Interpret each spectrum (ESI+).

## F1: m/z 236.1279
236.1284/999 [C13H18NO3+ (precursor)];
217.1626/236;
213.9226/778;
203.9377/87;
201.9220/97;
190.1222/636 [C12H16NO+ loss of CH2O2];
183.9118/233;
179.1066/205 [C11H15O2+ loss of C2H3NO];
178.0859/90 [C10H12NO2+ loss of C3H6O];
177.0546/80 [C10H9O3+ loss of C3H9N];
166.0860/459 [C9H12NO2+ loss of C4H6O];
158.0598/61 [C10H8NO+ loss of C3H10O2];
149.0595/195 [C9H9O2+ loss of C4H9NO];
146.0604/62 [C9H8NO+ loss of C4H10O2];
132.0806/106 [C9H10N+];
131.0493/82 [C9H7O+];
129.1020/104;
120.0807/454 [C8H10N+];
116.0703/83 [C5H10NO2+];
105.0699/379 [C8H9+];
95.0856/80 [C7H11+];
90.9767/245;
86.0965/94 [C5H12N+];
84.0808/182 [C5H10N+];
72.0812/176 [C4H10N+];
70.0653/329 [C4H8N+];
57.0704/330 [C4H9+];
55.9350/106
Result: Likely formula C13H17NO3 ([M+H]+, ion C13H18NO3+). Confidence 0.97. tR 1.1 min.

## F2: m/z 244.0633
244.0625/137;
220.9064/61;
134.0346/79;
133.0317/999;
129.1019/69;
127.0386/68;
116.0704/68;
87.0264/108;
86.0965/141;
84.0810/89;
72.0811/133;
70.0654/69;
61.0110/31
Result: Candidate ion formulas, none certain: C10H14NO4S+, score 0.65. The first would be C10H13NO4S as [M+H]+. Assuming C10H14NO4S+: assigned ions: 133.0317 C5H9O2S+, 127.0386 C6H7O3+, 116.0704 C5H10NO2+, 87.0264 C4H7S+, 84.0810 C5H10N+, 72.0811 C4H10N+, 70.0654 C4H8N+. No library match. tR 1.1 min.

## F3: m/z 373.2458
260.1602/138 [C11H22N3O4+];
227.1758/60 [C12H23N2O2+];
199.1801/323 [C11H23N2O+];
169.8245/31;
147.0762/905 [C5H11N2O3+];
140.0678/125;
138.0548/67 [C7H8NO2+];
130.0498/529 [C5H8NO3+];
129.1019/112 [C6H13N2O+];
116.0706/46 [C5H10NO2+];
101.0709/67 [C4H9N2O+];
87.1001/41;
86.0965/999 [C5H12N+];
84.0808/138 [C5H10N+];
84.0445/147 [C4H6NO+];
72.0811/112 [C4H10N+];
70.0655/141 [C4H8N+]
Result: [M+H]+ of C17H32N4O5; a weak lead is Ile-Ile-Gln, CCC(C)C(N)C(=O)NC(C(=O)NC(CCC(N)=O)C(=O)O)C(C)CC or something close to it. Confidence 0.52. tR 1.1 min.
Structure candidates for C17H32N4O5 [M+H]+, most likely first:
Ile-Ile-Gln, CCC(C)C(N)C(=O)NC(C(=O)NC(CCC(N)=O)C(=O)O)C(C)CC, p=12%
Ile-Leu-Gln, CCC(C)C(N)C(=O)NC(CC(C)C)C(=O)NC(CCC(N)=O)C(=O)O, p=4%
Leu-Leu-Gln, CC(C)CC(N)C(=O)NC(CC(C)C)C(=O)NC(CCC(N)=O)C(=O)O, p=3%
something else, p=81%

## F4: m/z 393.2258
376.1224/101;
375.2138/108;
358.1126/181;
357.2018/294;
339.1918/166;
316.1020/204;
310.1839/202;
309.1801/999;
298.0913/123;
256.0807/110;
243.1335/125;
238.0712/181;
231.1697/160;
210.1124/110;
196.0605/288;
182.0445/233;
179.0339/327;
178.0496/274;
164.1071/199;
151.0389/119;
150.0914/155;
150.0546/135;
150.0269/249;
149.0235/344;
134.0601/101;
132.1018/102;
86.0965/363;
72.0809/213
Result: Fragments with one fitting formula: 86.0965 C5H12N+, 72.0809 C4H10N+. Commonly read as 86.0965 (leucine or isoleucine immonium), though other structures fit. No formula scored well. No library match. tR 1.1 min.

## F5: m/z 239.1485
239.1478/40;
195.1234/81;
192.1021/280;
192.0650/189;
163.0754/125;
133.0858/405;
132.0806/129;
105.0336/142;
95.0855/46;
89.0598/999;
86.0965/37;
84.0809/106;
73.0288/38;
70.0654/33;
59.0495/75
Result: Fragments with one fitting formula: 132.0806 C9H10N+, 89.0598 C4H9O2+, 84.0809 C5H10N+, 59.0495 C3H7O+. Commonly read as 89.0598 (polyethylene glycol unit), though other structures fit. No formula scored well. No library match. tR 1.1 min.

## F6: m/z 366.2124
311.1882/76;
282.2745/98;
270.0750/61;
252.1517/83;
251.1498/852 [C12H19N4O2+];
229.1550/68 [C11H21N2O3+];
224.1590/81;
223.1551/999 [C11H19N4O+];
223.1086/133 [C11H15N2O3+];
188.0698/101 [C11H10NO2+];
178.1339/310 [C10H16N3+];
144.0806/255 [C10H10N+];
140.0683/280 [C5H8N4O+•];
129.1023/338 [C6H13N2O+];
120.0817/72 [C8H10N+];
116.0701/209 [C5H10NO2+];
110.0713/740 [C5H8N3+];
90.9766/429;
86.0965/546 [C5H12N+];
84.0808/282 [C5H10N+];
84.0442/77 [C4H6NO+];
75.9515/61;
72.0811/272 [C4H10N+];
70.0654/416 [C4H8N+];
69.0701/74 [C5H9+];
59.0497/65 [C3H7O+]
Result: [M+H]+ of C17H27N5O4; a weak lead is CC(C)CC(N)C(=O)NC(Cc1cnc[nH]1)C(=O)N1CCCC1C(=O)O or something close to it. Confidence 0.51. tR 1.2 min.
Structure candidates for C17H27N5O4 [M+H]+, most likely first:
CC(C)CC(N)C(=O)NC(Cc1cnc[nH]1)C(=O)N1CCCC1C(=O)O, p=4%
CC(C)CC(NC(=O)C(N)Cc1cnc[nH]1)C(=O)N1CCCC1C(=O)O, p=4%
CCC(C)C(NC(=O)C(N)Cc1cnc[nH]1)C(=O)N1CCCC1C(=O)O, p=4%
something else, p=88%

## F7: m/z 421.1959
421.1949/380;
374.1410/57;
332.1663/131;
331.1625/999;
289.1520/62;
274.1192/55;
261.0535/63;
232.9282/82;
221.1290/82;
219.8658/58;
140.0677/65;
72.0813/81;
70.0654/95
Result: Fragments with one fitting formula: 72.0813 C4H10N+, 70.0654 C4H8N+. No formula scored well. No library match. tR 1.2 min.

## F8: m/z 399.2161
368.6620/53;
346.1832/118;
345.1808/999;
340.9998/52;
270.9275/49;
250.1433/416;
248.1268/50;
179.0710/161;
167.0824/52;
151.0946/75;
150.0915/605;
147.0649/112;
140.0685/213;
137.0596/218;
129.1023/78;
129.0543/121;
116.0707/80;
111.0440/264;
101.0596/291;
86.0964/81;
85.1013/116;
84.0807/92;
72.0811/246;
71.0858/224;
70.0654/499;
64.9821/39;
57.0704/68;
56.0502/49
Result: Fragments with one fitting formula: 150.0915 C9H12NO+, 116.0707 C5H10NO2+, 86.0964 C5H12N+, 85.1013 C6H13+, 84.0807 C5H10N+, 72.0811 C4H10N+, 71.0858 C5H11+, 70.0654 C4H8N+, 57.0704 C4H9+. Commonly read as 70.0654 (proline immonium), though other structures fit. No formula scored well. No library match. tR 1.2 min.

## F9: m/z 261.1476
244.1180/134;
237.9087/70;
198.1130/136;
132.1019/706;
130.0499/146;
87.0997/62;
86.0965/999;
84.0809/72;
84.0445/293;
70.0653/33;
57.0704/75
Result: Fragments with one fitting formula: 86.0965 C5H12N+, 84.0809 C5H10N+, 84.0445 C4H6NO+, 57.0704 C4H9+. Commonly read as 86.0965 (leucine or isoleucine immonium), 84.0445 (glutamate or glutamine fragment), though other structures fit. No formula scored well. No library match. tR 1.2 min.

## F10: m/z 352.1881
253.1182/48 [C12H17N2O4+ loss of C5H9NO];
249.1605/75 [C14H21N2O2+];
247.1421/121;
235.1436/40;
220.1520/52;
219.1486/411 [C13H19N2O+];
208.0601/80 [C10H10NO4+];
190.0502/186 [C10H8NO3+];
175.0759/43 [C11H11O2+];
163.0586/73;
162.0550/729 [C9H8NO2+];
144.8117/39;
140.9983/48;
140.0705/45 [C7H10NO2+];
136.0758/341 [C8H10NO+];
129.1022/98 [C6H13N2O+];
127.0388/45 [C6H7O3+];
120.0808/999 [C8H10N+];
116.0704/89 [C5H10NO2+];
104.0541/43;
86.0964/287 [C5H12N+];
84.0810/168 [C5H10N+];
81.0337/46 [C5H5O+];
72.0811/683 [C4H10N+];
70.0654/217 [C4H8N+];
55.0546/34
Result: [M+H]+ of C17H25N3O5; a weak lead is Val-Ala-Tyr, CC(NC(=O)C(N)C(C)C)C(=O)NC(Cc1ccc(O)cc1)C(=O)O or something close to it. Confidence 0.50. tR 1.2 min.

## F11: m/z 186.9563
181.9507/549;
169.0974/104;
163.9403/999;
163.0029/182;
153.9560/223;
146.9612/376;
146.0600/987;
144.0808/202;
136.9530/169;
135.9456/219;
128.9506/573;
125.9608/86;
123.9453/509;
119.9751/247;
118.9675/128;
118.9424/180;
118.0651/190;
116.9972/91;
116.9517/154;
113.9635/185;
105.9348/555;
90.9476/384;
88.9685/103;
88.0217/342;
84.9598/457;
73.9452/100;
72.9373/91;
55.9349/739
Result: Likely inorganic or metal-containing ion. Confidence 0.80. tR 1.2 min.

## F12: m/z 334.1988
272.1597/327 [C12H22N3O4+ loss of C2H6O2];
233.1501/273 [C10H21N2O4+];
232.9276/82;
203.1028/646 [C8H15N2O4+];
200.1838/130;
185.0920/73 [C8H13N2O3+];
175.1075/915 [C7H15N2O3+];
162.0551/273 [C9H8NO2+];
160.8923/70;
159.0760/110 [C6H11N2O3+];
157.0972/447 [C7H13N2O2+];
150.0631/250;
149.0596/226 [C9H9O2+];
132.1019/226 [C6H14NO2+];
130.0863/999 [C6H12NO2+];
129.1027/81 [C6H13N2O+];
123.0439/112 [C7H7O2+];
120.0806/94 [C8H10N+];
116.0710/89 [C5H10NO2+];
112.0757/85 [C6H10NO+];
87.0997/110;
86.0965/541 [C5H12N+];
84.0808/238 [C5H10N+];
74.0602/458 [C3H8NO+];
72.0811/98 [C4H10N+];
70.0655/208 [C4H8N+];
57.0703/67 [C4H9+];
56.0500/65 [C3H6N+]
Result: [M+H]+ of C14H27N3O6; a weak lead is Thr-Thr-Leu, CC(C)CC(NC(=O)C(NC(=O)C(N)C(C)O)C(C)O)C(=O)O or something close to it. Confidence 0.51. tR 1.2 min.
Structure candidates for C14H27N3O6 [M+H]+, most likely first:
Thr-Thr-Leu, CC(C)CC(NC(=O)C(NC(=O)C(N)C(C)O)C(C)O)C(=O)O, p=15%
Thr-Thr-Ile, CCC(C)C(NC(=O)C(NC(=O)C(N)C(C)O)C(C)O)C(=O)O, p=11%
something else, p=74%

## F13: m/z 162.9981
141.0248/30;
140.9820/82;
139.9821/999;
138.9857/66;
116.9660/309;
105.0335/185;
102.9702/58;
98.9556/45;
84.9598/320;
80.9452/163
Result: Likely inorganic or metal-containing ion. A better scan would help confirm this. Confidence 0.77. tR 1.2 min.

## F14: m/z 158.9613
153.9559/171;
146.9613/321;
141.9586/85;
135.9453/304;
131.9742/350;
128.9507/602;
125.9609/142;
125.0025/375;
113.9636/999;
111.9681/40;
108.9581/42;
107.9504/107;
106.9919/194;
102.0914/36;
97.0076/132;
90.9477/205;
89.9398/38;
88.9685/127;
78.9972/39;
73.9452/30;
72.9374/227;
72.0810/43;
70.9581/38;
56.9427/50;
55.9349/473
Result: Likely inorganic or metal-containing ion. Confidence 0.80. tR 1.2 min.

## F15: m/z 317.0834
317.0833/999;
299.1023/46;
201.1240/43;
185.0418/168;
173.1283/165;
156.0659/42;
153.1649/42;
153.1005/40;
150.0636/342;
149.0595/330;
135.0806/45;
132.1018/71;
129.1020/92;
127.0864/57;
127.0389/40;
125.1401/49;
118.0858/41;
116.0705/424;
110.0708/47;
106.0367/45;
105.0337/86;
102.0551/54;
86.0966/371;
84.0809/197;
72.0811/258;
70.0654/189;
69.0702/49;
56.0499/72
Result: Neutral losses: C5H8O4 to 185.0418. Fragments with one fitting formula: 135.0806 C9H11O+, 116.0705 C5H10NO2+, 110.0708 C5H8N3+, 102.0551 C4H8NO2+, 86.0966 C5H12N+, 84.0809 C5H10N+, 72.0811 C4H10N+, 70.0654 C4H8N+, 69.0702 C5H9+, 56.0499 C3H6N+. Commonly read as 86.0966 (leucine or isoleucine immonium), 84.0809 (lysine or pipecolate immonium), 70.0654 (proline immonium), though other structures fit. Candidate ion formulas, none certain: C9H13N6O7+, score 0.31. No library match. tR 1.3 min.

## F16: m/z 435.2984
435.2961/999 [C23H39N4O4+ (precursor)];
380.2179/289;
346.1399/71;
291.1694/203 [C16H23N2O3+];
287.0225/59;
271.2121/259 [C13H27N4O2+];
264.1776/107;
263.1752/603 [C15H23N2O2+];
248.1277/78 [C14H18NO3+];
223.1071/103 [C11H15N2O3+];
218.1392/68 [C10H20NO4+];
200.1279/217 [C10H18NO3+];
192.0736/79;
191.0700/971 [C11H11O3+];
186.1123/112 [C9H16NO3+];
171.1493/82 [C9H19N2O+];
164.1070/216 [C10H14NO+];
150.0913/238 [C9H12NO+];
149.0233/217 [C8H5O3+];
140.0683/456 [C5H8N4O+•];
136.0616/106;
129.1384/100 [C7H17N2+];
116.0704/235 [C5H10NO2+];
112.1121/124 [C7H14N+];
86.0966/111 [C5H12N+];
84.0809/70 [C5H10N+];
72.0811/263 [C4H10N+];
70.0656/221 [C4H8N+]
Result: Best ion formula, uncertain: C23H39N4O4+. A better scan would help confirm this. Confidence 0.53. tR 1.3 min.

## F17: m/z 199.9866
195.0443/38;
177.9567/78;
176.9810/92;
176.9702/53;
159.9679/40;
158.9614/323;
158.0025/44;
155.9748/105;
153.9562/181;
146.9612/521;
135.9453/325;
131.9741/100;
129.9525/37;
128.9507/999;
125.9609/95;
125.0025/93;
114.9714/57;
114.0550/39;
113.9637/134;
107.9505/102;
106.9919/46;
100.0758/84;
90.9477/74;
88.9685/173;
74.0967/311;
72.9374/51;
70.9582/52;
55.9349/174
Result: Likely inorganic or metal-containing ion. Confidence 0.80. tR 1.3 min.

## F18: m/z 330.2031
330.2042/66 [C15H28N3O5+ (precursor)];
268.1649/93 [C13H22N3O3+ loss of C2H6O2];
232.1282/76 [C9H18N3O4+ loss of C6H10O];
229.1553/71 [C11H21N2O3+];
217.1181/248 [C9H17N2O4+];
215.1389/223 [C10H19N2O3+];
215.1035/65 [C9H15N2O4+];
214.1185/184 [C9H16N3O3+];
199.1070/57 [C9H15N2O3+];
198.0753/65 [C9H12NO4+];
197.0914/58 [C9H13N2O3+];
189.1237/164 [C8H17N2O3+];
187.1441/183 [C9H19N2O2+];
186.1240/60 [C8H16N3O2+];
177.0551/68 [C10H9O3+];
169.0973/53 [C8H13N2O2+];
143.1181/54 [C7H15N2O+];
143.0815/71 [C6H11N2O2+];
142.1226/56 [C8H16NO+];
132.1016/79 [C6H14NO2+];
129.1022/199 [C6H13N2O+];
116.0705/999 [C5H10NO2+];
115.0864/55 [C5H11N2O+];
86.0965/724 [C5H12N+];
84.0808/248 [C5H10N+];
74.0603/161 [C3H8NO+];
72.0811/874 [C4H10N+];
70.0654/649 [C4H8N+]
Result: [M+H]+ of C15H27N3O5; a weak lead is Ile-Thr-Pro, CCC(C)C(N)C(=O)NC(C(=O)N1CCCC1C(=O)O)C(C)O or something close to it. Likely class: Carboxylic acids and derivatives. Confidence 0.50. tR 1.3 min.
Structure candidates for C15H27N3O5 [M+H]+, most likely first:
Ile-Thr-Pro, CCC(C)C(N)C(=O)NC(C(=O)N1CCCC1C(=O)O)C(C)O, p=9%
Leu-Thr-Pro, CC(C)CC(N)C(=O)NC(C(=O)N1CCCC1C(=O)O)C(C)O, p=7%
something else, p=84%

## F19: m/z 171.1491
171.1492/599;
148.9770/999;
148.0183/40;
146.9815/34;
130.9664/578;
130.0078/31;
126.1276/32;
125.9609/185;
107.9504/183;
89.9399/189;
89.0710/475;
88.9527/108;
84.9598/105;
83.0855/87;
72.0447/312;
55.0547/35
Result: Best ion formula, uncertain: C9H19N2O+. Much of the strong signal is not assigned to this ion. tR 1.3 min.

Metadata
Source: Mus musculus
Instrument: Q Exactive
Method: C18 UHPLC, Q Exactive, positive mode
Material: feces
Strain: C57BL/6N
Title: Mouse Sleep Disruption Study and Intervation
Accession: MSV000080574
